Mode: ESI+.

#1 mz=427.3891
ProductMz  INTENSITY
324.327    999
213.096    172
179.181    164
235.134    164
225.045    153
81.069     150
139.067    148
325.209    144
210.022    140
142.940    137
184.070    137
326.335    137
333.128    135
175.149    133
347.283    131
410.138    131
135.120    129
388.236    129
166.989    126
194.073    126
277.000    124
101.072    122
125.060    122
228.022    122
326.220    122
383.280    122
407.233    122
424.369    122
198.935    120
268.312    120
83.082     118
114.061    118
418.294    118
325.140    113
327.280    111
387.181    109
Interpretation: Tentative composition C25H51N2O3+. This scan alone may not settle the call. Much of the strong signal is not assigned to this ion. Elutes at 8.1 min.

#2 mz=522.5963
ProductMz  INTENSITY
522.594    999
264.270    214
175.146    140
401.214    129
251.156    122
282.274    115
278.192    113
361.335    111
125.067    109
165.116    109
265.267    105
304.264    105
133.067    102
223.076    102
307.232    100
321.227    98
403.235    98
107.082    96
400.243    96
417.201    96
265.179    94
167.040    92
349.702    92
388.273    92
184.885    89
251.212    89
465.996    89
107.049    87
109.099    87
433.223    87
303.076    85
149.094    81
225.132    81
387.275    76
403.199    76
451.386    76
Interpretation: Tentative composition C36H76N+. Elutes at 8.3 min.

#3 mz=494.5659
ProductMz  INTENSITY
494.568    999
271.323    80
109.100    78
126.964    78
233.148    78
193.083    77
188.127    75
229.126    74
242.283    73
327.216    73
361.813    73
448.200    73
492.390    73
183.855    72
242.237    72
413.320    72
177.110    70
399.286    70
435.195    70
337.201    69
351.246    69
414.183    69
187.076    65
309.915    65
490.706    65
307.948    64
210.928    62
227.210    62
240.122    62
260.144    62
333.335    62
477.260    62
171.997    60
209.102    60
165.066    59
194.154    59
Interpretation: Tentative composition C34H72N+. Elutes at 8.4 min.

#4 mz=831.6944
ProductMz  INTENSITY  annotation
184.074    999
689.642    136
186.078    126
648.632    112
185.072    109
339.292    94
389.289    90
121.106    88
406.773    83
140.108    80         C8H14NO+
109.100    79         C8H13+
146.985    79
283.014    79
413.997    79
634.581    79
251.094    78
650.528    78
265.267    74
421.269    74
374.244    70         C19H37NO4P+
374.279    70         C20H41NO3P+
609.129    70
625.495    70         C32H70N2O7P+
738.085    70
281.178    68
138.059    67
393.269    67
405.179    66
488.073    66
780.550    65
810.597    65
493.322    64
99.082     62
130.160    62         C8H20N+
314.270    62         C18H36NO3+
371.193    62
Interpretation: Tentative composition C47H96N2O7P+. Elutes at 8.5 min.

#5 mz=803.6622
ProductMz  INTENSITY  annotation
184.072    999        C5H15NO4P+
803.668    144        C45H92N2O7P+ precursor
327.281    102
247.241    101        C18H31+
281.998    101
264.277    99
184.108    98         C6H19NO3P+
331.191    98
166.058    96
784.589    96
266.278    93
89.059     92
397.359    92
460.291    92
620.594    92         C40H78NO3+
96.086     90
479.159    89
100.931    87
307.220    87
375.275    86
324.221    84
421.321    84
426.096    84
523.368    84
480.557    83
466.276    81
351.248    80
464.518    80         C32H66N+
285.004    78
362.751    78
463.371    78
523.531    78
659.604    78
707.581    78         C42H80N2O4P+
785.660    78
406.336    77
Interpretation: Tentative composition C45H92N2O7P+. Elutes at 8.7 min.

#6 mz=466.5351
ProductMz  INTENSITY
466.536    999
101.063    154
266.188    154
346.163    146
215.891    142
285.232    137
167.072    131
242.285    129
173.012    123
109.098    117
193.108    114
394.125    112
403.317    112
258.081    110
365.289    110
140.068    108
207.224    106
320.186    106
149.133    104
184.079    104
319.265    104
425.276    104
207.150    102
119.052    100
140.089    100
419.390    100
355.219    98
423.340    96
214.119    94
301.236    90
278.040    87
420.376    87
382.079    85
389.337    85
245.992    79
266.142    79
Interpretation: Tentative composition C32H68N+. Much of the strong signal is not assigned to this ion. Elutes at 8.7 min.

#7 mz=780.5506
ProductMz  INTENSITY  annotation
184.074    999
780.547    370        C44H79NO8P+ precursor
146.983    260        C4H4O4P+
185.075    249
597.485    220
598.493    140
722.482    125        C41H71O8P+•
575.495    107
577.523    107
429.257    103
164.923    102
124.122    99
179.976    99
495.573    97
523.468    94         C33H63O4+
600.512    91
414.843    90
380.313    88         C23H42NO3+
465.249    88
721.475    88         C41H70O8P+
67.003     87         H3O4+
693.136    87
494.408    85
722.528    85
117.089    84
303.126    84
394.286    84
542.248    84
374.259    82
176.991    81
504.353    81
637.548    79
372.136    78
389.305    76         C25H41O3+
104.109    75
199.174    75
Interpretation: Probably PC 36:5, C44H78NO8P, as [M+H]+. Elutes at 9.0 min.

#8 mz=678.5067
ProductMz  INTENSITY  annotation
523.473    999        C33H63O4+
524.474    555
93.072     199
257.076    184
525.478    181
102.982    153
378.304    151
492.284    146
393.075    144
455.298    142
109.100    140
116.065    140
309.209    140        C21H27NO+•
404.315    140
208.218    138
454.302    135
137.133    133        C10H17+
169.159    133        C11H21O+
247.156    133        C15H21NO2+•
321.139    133
171.101    129        C9H15O3+
234.069    129
299.262    127        C21H33N+•
335.287    127
421.232    127        C20H38O7P+
335.156    125
377.296    125
389.199    125
177.112    122
636.224    122
266.281    120
286.852    120
397.256    118
537.540    118
238.143    116        C13H20NO3+
259.818    116
Interpretation: Tentative composition C36H73NO8P+. Likely class: Glycerophospholipids. Elutes at 9.0 min.

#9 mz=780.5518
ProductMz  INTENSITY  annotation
184.073    999        C5H15NO4P+
780.554    920        C44H79NO8P+ precursor
597.486    799
721.476    749        C41H70O8P+
146.981    539
722.478    319
598.491    280
599.490    157
723.490    151        C41H72O8P+
86.097     150        C5H12N+
575.505    150
723.543    133
185.081    130        C9H13O4+
267.271    117
724.501    117
227.200    114        C14H27O2+
576.503    101
465.242    100        C25H38O6P+
262.052    94
523.471    89         C33H63O4+
592.890    88
113.137    85
340.244    82
538.527    81
333.208    80
325.148    79
519.372    79
141.816    76
204.090    75
449.378    74
205.080    72
411.976    72
177.986    71
224.018    71
450.124    70
635.571    69
Interpretation: A weak lead: PC 36:5, C44H78NO8P, [M+H]+. Elutes at 9.1 min.

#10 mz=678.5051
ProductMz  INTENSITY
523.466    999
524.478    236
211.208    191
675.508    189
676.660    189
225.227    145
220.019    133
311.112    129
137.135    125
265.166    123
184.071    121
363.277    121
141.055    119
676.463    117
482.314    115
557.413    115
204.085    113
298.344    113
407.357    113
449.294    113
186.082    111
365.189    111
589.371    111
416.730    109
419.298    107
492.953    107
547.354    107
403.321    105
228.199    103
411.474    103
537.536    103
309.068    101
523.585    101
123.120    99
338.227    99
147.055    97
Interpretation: Tentative composition C36H73NO8P+. Elutes at 9.6 min.

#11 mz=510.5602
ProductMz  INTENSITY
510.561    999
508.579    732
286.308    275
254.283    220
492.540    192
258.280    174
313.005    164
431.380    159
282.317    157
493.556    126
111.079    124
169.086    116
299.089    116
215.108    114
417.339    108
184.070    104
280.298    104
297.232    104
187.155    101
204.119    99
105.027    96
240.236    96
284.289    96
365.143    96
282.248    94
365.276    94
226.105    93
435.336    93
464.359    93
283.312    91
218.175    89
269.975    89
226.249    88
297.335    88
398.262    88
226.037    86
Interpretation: Tentative composition C34H72NO+. This scan alone may not settle the call. Elutes at 9.7 min.

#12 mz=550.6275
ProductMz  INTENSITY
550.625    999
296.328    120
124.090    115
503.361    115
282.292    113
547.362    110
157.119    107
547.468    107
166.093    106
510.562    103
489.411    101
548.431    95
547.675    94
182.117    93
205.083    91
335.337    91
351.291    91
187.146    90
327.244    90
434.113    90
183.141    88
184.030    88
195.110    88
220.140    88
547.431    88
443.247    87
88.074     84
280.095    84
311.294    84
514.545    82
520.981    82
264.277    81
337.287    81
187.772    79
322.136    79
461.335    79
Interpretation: Tentative composition C38H80N+. Elutes at 9.9 min.

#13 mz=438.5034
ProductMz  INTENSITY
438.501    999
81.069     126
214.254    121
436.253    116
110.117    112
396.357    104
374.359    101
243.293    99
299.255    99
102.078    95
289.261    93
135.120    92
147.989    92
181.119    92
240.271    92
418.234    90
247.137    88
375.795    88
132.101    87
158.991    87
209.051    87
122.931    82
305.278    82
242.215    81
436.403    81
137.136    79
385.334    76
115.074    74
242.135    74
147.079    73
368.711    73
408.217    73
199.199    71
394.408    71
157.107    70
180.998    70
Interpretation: Tentative composition C30H64N+. Elutes at 9.9 min.

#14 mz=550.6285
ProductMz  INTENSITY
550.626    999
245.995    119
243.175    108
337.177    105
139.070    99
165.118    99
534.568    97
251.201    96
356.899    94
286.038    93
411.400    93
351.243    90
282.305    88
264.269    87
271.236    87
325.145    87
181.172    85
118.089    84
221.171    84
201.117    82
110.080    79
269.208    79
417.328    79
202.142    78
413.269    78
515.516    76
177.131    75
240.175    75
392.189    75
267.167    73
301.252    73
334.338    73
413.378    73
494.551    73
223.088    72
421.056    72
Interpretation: Tentative composition C38H80N+. Elutes at 9.9 min.

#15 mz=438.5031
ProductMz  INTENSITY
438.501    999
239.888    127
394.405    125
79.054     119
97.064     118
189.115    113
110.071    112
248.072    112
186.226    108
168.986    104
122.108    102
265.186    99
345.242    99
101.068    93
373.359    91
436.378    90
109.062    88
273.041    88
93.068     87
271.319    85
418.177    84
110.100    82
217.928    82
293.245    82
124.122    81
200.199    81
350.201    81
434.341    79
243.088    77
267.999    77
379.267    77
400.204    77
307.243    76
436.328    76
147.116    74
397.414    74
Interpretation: Tentative composition C30H64N+. Elutes at 10.4 min.

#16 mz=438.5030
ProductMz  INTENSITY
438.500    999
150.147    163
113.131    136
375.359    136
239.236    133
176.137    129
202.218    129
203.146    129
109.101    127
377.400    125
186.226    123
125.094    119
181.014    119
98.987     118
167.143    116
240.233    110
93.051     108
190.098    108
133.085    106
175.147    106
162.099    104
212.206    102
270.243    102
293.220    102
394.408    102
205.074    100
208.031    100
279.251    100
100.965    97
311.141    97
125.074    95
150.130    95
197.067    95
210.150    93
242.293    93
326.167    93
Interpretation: Tentative composition C30H64N+. Much of the strong signal is not assigned to this ion. Elutes at 10.6 min.

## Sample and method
Acquired on: maXis
Sample: run type: medium control
Project: Bicarbonate and Pseudomonas 3D
Tags: 3D Microbial culture
